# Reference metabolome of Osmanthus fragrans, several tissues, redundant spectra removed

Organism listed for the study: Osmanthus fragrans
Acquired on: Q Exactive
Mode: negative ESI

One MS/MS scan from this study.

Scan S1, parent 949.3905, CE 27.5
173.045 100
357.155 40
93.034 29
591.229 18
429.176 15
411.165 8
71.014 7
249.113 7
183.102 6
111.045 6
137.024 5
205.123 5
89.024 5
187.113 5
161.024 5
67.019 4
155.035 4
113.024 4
By mass alone: 111.045 C6H7O2-, 93.034 C6H5O-, 89.024 C3H5O3-, 71.014 C3H3O2-. Often a marker: 93.034 (phenolate); isomers are possible.
